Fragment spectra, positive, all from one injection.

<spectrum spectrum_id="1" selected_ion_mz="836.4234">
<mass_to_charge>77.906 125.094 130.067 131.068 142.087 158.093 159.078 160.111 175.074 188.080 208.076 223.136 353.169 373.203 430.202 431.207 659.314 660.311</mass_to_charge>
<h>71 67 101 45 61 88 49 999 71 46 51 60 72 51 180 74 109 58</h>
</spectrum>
Low-mass fragments fit 160.111 C11H14N+, 142.087 C7H12NO2+. Retention time: 3.4 min.

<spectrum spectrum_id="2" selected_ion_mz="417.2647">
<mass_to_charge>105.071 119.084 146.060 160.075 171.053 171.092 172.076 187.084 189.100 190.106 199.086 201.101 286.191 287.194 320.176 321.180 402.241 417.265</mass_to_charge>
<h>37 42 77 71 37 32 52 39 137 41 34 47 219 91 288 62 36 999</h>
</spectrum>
No annotation. Retention time: 3.1 min.

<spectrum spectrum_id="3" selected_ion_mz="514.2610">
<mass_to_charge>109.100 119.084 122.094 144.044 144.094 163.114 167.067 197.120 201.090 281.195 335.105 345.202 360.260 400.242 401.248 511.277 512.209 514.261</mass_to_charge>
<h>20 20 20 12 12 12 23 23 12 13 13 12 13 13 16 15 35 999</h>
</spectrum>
Tentative composition C27H41NNaO5S+. Another ion of the same compound would help confirm this. Retention time: 3.2 min.
Assigned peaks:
- 514.261 C27H41NNaO5S+ (precursor)
- 345.202 C19H30NaO4+ loss of C8H11NOS
- 167.067 C7H12NaO3+
- 163.114 C8H19OS+
- 144.094 C11H12+•
- 144.044 C9H6NO+
- 122.094 C6H13NNa+

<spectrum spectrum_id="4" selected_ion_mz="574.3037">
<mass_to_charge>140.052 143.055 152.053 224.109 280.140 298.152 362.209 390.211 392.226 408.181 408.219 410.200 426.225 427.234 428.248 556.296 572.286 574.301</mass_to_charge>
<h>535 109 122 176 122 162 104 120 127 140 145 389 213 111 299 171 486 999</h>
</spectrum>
Formula candidates: C28H48NO9S+ (88% of fragment height). Retention time: 2.8 min.

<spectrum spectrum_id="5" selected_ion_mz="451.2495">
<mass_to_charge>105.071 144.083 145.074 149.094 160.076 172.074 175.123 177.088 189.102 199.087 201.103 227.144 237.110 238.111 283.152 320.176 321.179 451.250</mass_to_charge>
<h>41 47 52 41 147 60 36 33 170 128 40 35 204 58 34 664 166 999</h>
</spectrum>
Tentative composition C29H31N4O+. Retention time: 3.2 min.
Assigned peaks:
- 451.250 C29H31N4O+ (precursor)
- 320.176 C20H22N3O+ loss of C9H9N
- 227.144 C16H19O+
- 201.103 C12H13N2O+
- 199.087 C12H11N2O+
- 189.102 C11H13N2O+
- 175.123 C11H15N2+
- 160.076 C10H10NO+
- 105.071 C8H9+

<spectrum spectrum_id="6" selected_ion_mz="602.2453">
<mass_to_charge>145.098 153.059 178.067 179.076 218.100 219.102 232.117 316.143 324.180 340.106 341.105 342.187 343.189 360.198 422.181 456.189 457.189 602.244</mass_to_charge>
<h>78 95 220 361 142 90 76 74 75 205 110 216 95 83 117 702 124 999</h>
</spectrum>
Losses from the precursor: C6H10O4 to 456.189, C6H12O6 to 422.181. Retention time: 3.3 min.

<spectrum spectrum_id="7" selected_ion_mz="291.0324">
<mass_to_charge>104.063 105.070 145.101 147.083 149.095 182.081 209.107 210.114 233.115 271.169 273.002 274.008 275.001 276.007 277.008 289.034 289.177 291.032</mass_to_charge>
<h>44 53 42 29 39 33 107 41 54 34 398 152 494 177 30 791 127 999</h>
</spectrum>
Low-mass fragments fit 105.070 C8H9+. Retention time: 2.9 min.

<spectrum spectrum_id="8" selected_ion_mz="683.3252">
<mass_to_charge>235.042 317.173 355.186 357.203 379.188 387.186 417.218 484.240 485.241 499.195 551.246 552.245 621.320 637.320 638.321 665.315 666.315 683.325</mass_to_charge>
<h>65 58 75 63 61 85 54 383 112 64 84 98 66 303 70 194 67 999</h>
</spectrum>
Losses from the precursor: H2O to 665.315, CH2O2 to 637.320. Retention time: 3.7 min.

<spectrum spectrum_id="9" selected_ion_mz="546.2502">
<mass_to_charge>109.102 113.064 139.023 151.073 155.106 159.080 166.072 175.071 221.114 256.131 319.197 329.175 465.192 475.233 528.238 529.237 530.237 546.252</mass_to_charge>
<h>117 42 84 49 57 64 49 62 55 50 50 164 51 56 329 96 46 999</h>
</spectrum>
Tentative composition C27H41NNaO7S+. Another ion of the same compound would help confirm this. Retention time: 3.0 min.
Assigned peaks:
- 546.252 C27H41NNaO7S+ (precursor)
- 528.238 C27H39NNaO6S+ loss of H2O
- 256.131 C14H19NNaO2+
- 221.114 C11H18NaO3+
- 159.080 C11H11O+
- 155.106 C9H15O2+
- 151.073 C7H12NaO2+
- 139.023 C3H7O6+

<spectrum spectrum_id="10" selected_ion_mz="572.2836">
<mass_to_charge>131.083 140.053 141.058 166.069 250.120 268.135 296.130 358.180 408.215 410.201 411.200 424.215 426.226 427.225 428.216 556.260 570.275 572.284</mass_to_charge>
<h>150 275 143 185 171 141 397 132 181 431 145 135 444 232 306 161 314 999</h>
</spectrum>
Losses from the precursor: C6H10O4 to 426.226. Retention time: 2.8 min.

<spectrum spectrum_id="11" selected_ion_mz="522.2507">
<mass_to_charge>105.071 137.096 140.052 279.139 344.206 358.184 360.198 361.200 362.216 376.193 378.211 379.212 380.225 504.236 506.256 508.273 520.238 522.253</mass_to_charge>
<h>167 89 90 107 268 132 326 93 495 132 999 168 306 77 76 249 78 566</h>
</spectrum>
Formula candidates: C27H40NO7S+ (91% of fragment height). Losses from the precursor: C6H10O4 to 376.193, C6H10O5 to 360.198. Low-mass fragments fit 105.071 C8H9+. Retention time: 2.8 min.

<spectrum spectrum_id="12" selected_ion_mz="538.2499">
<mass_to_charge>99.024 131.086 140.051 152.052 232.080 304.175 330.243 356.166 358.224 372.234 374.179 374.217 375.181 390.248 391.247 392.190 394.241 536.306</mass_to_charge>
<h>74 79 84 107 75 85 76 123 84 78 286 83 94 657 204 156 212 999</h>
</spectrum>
Losses from the precursor: C6H10O4 to 392.190. Low-mass fragments fit 131.086 C10H11+. Retention time: 3.1 min.

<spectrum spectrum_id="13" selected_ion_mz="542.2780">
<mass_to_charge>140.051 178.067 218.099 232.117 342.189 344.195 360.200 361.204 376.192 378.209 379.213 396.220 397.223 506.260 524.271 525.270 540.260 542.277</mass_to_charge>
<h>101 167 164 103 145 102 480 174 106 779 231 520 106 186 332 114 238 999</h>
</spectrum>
Losses from the precursor: C6H10O4 to 396.220. Retention time: 2.8 min.

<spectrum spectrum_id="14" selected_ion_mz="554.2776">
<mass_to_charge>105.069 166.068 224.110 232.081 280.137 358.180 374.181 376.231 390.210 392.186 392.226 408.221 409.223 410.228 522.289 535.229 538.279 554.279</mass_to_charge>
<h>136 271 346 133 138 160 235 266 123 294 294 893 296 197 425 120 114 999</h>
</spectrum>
Losses from the precursor: C6H10O4 to 408.221, C6H10O5 to 392.226. Low-mass fragments fit 105.069 C8H9+. Retention time: 2.9 min.

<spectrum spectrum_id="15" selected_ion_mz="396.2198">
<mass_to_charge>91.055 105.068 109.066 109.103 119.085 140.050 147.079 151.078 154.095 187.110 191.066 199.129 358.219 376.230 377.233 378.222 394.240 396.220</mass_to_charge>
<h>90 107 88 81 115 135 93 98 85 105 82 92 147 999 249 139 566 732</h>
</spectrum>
Low-mass fragments fit 140.050 C10H6N+, 119.085 C9H11+. Retention time: 2.9 min.

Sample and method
Organism: Cyanobacteria
Acquired on: maXis
Dataset: Cyanobacteria Plate 32 33 34
Keywords: cyanobacterial extracts
Repository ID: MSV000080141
